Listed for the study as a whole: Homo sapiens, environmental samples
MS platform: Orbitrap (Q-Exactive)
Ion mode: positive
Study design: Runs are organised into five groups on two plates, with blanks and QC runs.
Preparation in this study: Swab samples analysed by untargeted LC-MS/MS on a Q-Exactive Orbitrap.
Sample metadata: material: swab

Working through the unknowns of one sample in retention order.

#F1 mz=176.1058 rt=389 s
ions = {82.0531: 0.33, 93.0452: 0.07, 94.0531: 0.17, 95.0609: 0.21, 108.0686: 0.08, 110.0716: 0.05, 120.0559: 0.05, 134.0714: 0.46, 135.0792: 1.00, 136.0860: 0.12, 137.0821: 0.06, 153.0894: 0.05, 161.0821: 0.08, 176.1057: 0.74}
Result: Low-mass fragments fit 134.0714 C7H8N3+, 120.0559 C6H6N3+.

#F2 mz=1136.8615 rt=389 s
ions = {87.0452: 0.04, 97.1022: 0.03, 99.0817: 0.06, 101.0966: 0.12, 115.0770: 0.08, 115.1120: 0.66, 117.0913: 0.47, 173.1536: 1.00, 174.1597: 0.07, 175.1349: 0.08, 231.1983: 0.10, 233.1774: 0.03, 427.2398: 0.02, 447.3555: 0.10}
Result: Low-mass fragments fit 117.0913 C6H13O2+, 115.1120 C7H15O+, 101.0966 C6H13O+.

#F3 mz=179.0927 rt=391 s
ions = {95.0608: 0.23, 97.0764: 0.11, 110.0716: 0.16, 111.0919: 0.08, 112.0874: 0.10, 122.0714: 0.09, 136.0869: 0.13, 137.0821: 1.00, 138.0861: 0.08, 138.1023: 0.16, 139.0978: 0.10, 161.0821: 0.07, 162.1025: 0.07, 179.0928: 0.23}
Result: Ion C8H11N4O+, likely [M+H]+ of C8H10N4O; structure open.
Peak assignments: 95.0608 = C5H7N2+ | 97.0764 = C5H9N2+ | 110.0716 = C5H8N3+ | 111.0919 = C6H11N2+ | 112.0874 = C5H10N3+ | 122.0714 = C6H8N3+ | 136.0869 = C7H10N3+ | 137.0821 = C6H9N4+ | 161.0821 = C8H9N4+ | 179.0928 = C8H11N4O+ precursor

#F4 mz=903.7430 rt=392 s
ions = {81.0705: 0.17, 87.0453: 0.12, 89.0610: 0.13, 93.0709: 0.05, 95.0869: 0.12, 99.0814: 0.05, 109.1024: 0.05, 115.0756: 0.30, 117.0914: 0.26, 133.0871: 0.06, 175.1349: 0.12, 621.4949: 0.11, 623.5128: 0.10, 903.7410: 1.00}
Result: Tentative composition C57H100NaO6+. This scan alone may not settle the call.

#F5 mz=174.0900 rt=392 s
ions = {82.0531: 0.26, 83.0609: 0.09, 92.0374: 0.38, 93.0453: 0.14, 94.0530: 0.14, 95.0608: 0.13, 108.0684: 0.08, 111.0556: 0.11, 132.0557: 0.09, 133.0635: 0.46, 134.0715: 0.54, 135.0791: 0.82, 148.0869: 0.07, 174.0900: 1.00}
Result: Low-mass fragments fit 134.0715 C7H8N3+, 132.0557 C7H6N3+.

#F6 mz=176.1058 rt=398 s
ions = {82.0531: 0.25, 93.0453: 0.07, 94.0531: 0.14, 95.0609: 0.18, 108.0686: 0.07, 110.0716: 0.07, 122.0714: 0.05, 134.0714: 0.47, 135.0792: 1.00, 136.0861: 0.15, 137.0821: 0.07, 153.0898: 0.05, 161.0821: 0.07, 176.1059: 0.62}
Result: Low-mass fragments fit 134.0714 C7H8N3+, 122.0714 C6H8N3+.

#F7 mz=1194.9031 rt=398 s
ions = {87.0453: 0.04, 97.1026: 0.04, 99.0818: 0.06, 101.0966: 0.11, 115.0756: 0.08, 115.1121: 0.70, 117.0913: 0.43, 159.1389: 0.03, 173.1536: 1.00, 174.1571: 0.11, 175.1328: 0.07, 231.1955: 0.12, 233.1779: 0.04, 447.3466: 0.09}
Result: Low-mass fragments fit 117.0913 C6H13O2+, 115.1121 C7H15O+, 115.0756 C6H11O2+, 101.0966 C6H13O+.

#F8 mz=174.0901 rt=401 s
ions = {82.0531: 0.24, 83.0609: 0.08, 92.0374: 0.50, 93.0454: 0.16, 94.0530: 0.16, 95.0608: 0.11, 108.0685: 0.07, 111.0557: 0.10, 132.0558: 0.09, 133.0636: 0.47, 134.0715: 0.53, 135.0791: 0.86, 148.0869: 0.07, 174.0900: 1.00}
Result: Low-mass fragments fit 134.0715 C7H8N3+, 132.0558 C7H6N3+.

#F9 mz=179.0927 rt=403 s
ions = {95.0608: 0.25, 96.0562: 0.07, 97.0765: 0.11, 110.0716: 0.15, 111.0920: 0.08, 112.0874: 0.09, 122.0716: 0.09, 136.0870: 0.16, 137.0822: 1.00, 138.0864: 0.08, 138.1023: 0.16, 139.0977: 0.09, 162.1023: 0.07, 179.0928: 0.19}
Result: Ion C8H11N4O+, likely [M+H]+ of C8H10N4O; structure open.
Peak assignments: 95.0608 = C5H7N2+ | 96.0562 = C4H6N3+ | 97.0765 = C5H9N2+ | 110.0716 = C5H8N3+ | 111.0920 = C6H11N2+ | 112.0874 = C5H10N3+ | 122.0716 = C6H8N3+ | 136.0870 = C7H10N3+ | 137.0822 = C6H9N4+ | 179.0928 = C8H11N4O+ precursor

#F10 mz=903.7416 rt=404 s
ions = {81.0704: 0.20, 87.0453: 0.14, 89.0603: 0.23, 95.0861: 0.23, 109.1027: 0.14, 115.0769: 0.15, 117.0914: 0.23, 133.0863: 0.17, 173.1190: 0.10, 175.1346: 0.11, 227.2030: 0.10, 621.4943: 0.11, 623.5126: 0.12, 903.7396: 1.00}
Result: Tentative composition C57H100NaO6+. This scan alone may not settle the call.

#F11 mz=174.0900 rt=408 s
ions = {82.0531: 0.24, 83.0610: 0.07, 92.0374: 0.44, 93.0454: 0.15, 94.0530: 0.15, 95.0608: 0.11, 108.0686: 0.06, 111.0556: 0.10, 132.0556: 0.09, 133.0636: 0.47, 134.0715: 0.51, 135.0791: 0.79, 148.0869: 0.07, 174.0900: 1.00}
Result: Low-mass fragments fit 134.0715 C7H8N3+, 132.0556 C7H6N3+, 95.0608 C5H7N2+.

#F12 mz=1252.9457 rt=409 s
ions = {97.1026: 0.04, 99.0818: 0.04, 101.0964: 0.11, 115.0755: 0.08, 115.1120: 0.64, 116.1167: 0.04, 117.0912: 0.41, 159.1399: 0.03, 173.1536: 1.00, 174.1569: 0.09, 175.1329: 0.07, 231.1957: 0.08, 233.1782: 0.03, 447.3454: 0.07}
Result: Low-mass fragments fit 117.0912 C6H13O2+, 115.1120 C7H15O+, 115.0755 C6H11O2+, 101.0964 C6H13O+.

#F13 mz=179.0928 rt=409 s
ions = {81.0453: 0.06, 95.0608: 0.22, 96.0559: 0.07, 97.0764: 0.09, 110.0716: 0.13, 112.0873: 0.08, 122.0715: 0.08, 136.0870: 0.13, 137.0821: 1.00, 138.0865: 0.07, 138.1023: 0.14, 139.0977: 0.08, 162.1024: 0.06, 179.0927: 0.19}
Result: Ion C8H11N4O+, likely [M+H]+ of C8H10N4O; structure open.
Peak assignments: 81.0453 = C4H5N2+ | 95.0608 = C5H7N2+ | 96.0559 = C4H6N3+ | 97.0764 = C5H9N2+ | 110.0716 = C5H8N3+ | 112.0873 = C5H10N3+ | 122.0715 = C6H8N3+ | 136.0870 = C7H10N3+ | 137.0821 = C6H9N4+ | 179.0927 = C8H11N4O+ precursor

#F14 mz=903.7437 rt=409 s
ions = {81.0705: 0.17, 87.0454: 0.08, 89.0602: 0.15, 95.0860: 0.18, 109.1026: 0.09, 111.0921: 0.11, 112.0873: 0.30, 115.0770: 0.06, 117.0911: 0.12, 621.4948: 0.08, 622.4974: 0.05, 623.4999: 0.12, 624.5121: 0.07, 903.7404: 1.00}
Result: Ion formula C57H100NaO6+; adduct and structure open. This scan alone may not settle the call.
Peak assignments: 81.0705 = C6H9+ | 95.0860 = C7H11+ | 117.0911 = C6H13O2+ | 622.4974 = C41H66O4+• | 623.4999 = C39H68NaO4+ | 903.7404 = C57H100NaO6+ precursor

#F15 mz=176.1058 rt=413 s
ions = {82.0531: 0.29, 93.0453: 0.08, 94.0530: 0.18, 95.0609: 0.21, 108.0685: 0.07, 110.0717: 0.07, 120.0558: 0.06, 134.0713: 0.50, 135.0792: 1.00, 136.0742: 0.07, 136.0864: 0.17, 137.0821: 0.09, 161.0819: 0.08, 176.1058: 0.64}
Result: Low-mass fragments fit 136.0864 C7H10N3+, 134.0713 C7H8N3+, 120.0558 C6H6N3+.

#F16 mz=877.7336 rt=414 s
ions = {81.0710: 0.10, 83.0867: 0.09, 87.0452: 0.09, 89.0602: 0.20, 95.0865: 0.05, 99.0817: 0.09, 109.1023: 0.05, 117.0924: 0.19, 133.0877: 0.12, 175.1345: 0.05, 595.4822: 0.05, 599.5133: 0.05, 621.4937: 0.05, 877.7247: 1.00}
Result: Low-mass fragments fit 89.0602 C4H9O2+. Commonly read as 89.0602 (polyethylene glycol unit), though other structures fit.

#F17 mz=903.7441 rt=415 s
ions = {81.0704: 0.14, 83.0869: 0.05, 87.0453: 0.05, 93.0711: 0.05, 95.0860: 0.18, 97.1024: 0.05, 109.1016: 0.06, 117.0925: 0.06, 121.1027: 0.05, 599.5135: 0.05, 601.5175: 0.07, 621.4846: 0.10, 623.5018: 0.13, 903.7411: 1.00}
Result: Tentative composition C59H99O6+. This scan alone may not settle the call.

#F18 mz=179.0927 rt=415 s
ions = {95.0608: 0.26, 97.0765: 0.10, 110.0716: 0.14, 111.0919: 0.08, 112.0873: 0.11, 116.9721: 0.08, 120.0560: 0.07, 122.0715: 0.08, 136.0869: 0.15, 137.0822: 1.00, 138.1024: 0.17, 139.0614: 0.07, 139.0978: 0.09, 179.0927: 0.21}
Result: Ion C8H11N4O+, likely [M+H]+ of C8H10N4O; structure open.
Peak assignments: 95.0608 = C5H7N2+ | 97.0765 = C5H9N2+ | 110.0716 = C5H8N3+ | 111.0919 = C6H11N2+ | 112.0873 = C5H10N3+ | 120.0560 = C6H6N3+ | 122.0715 = C6H8N3+ | 136.0869 = C7H10N3+ | 137.0822 = C6H9N4+ | 139.0614 = C5H7N4O+ | 179.0927 = C8H11N4O+ precursor

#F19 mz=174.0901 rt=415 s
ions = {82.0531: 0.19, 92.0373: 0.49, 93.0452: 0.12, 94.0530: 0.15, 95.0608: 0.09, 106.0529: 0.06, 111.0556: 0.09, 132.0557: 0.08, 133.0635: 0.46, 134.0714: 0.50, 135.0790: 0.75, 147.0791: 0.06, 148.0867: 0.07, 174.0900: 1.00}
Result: Low-mass fragments fit 134.0714 C7H8N3+, 132.0557 C7H6N3+.

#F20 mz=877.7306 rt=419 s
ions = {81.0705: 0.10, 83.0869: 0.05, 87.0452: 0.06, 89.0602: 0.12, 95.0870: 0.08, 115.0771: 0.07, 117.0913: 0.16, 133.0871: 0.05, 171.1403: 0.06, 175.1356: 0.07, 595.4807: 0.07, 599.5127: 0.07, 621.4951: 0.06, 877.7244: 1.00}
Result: Ion formula C55H98NaO6+; adduct and structure open. This scan alone may not settle the call.

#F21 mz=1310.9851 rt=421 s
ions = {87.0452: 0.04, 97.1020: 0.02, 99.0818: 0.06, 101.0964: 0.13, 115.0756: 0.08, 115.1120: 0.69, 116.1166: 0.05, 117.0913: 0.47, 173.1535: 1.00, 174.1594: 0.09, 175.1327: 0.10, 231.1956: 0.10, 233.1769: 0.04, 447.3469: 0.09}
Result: Low-mass fragments fit 117.0913 C6H13O2+, 115.1120 C7H15O+, 115.0756 C6H11O2+, 101.0964 C6H13O+.

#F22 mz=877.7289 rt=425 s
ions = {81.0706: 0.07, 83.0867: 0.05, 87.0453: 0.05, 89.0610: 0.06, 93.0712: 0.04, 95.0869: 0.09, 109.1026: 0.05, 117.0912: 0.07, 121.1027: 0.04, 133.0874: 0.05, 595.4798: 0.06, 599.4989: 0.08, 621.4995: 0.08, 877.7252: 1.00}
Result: Ion formula C55H98NaO6+; adduct and structure open. This scan alone may not settle the call.

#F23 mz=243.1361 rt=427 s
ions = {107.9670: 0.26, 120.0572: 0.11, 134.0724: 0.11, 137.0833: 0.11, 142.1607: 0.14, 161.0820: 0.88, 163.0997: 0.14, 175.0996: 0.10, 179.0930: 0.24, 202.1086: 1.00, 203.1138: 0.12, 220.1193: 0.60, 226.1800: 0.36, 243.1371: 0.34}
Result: Ion formula C12H15N6+; adduct and structure open. This ion alone may not settle the call.

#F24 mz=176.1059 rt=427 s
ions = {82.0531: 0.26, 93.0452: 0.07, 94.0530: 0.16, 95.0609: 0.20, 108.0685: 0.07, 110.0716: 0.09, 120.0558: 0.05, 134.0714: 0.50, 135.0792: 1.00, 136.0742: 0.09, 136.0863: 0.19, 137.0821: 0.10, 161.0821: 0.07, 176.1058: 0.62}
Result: Low-mass fragments fit 136.0863 C7H10N3+, 134.0714 C7H8N3+, 120.0558 C6H6N3+.

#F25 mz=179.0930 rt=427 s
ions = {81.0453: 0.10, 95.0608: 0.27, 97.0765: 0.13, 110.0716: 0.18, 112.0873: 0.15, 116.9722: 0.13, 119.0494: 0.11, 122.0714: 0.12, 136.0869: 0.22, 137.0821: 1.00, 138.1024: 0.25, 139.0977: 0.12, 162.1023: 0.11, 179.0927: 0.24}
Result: Ion C8H11N4O+, likely [M+H]+ of C8H10N4O; structure open.
Peak assignments: 81.0453 = C4H5N2+ | 95.0608 = C5H7N2+ | 97.0765 = C5H9N2+ | 110.0716 = C5H8N3+ | 112.0873 = C5H10N3+ | 122.0714 = C6H8N3+ | 136.0869 = C7H10N3+ | 137.0821 = C6H9N4+ | 179.0927 = C8H11N4O+ precursor

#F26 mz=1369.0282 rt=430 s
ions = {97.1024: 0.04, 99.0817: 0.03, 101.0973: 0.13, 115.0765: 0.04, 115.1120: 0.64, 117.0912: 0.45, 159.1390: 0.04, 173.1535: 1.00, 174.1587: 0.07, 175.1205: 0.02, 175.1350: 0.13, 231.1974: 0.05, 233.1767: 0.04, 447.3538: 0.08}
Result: Low-mass fragments fit 117.0912 C6H13O2+, 115.1120 C7H15O+.

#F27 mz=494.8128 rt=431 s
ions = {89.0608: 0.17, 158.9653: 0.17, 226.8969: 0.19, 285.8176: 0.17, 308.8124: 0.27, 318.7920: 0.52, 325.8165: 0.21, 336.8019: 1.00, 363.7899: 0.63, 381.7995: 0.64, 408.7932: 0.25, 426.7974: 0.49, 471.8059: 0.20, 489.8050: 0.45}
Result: Reads as inorganic or metal-containing ion.

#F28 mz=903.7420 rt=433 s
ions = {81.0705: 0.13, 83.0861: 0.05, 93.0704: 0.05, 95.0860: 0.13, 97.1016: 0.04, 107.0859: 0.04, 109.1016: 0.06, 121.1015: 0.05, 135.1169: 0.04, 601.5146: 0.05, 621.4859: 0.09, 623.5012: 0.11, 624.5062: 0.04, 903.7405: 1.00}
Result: Ion C57H100NaO6+, likely [M+Na]+ of C57H100O6; structure open. Likely class: Glycerolipids. This scan alone may not settle the call.
Peak assignments: 81.0705 = C6H9+ | 83.0861 = C6H11+ | 93.0704 = C7H9+ | 95.0860 = C7H11+ | 97.1016 = C7H13+ | 107.0859 = C8H11+ | 109.1016 = C8H13+ | 121.1015 = C9H13+ | 135.1169 = C10H15+ | 601.5146 = C37H70NaO4+ | 903.7405 = C57H100NaO6+ precursor

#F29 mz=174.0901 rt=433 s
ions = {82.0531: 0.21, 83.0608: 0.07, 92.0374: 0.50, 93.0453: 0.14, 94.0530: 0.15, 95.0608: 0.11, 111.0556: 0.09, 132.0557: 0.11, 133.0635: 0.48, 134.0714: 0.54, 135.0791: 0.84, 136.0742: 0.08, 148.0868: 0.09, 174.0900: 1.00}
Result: Low-mass fragments fit 134.0714 C7H8N3+, 132.0557 C7H6N3+.
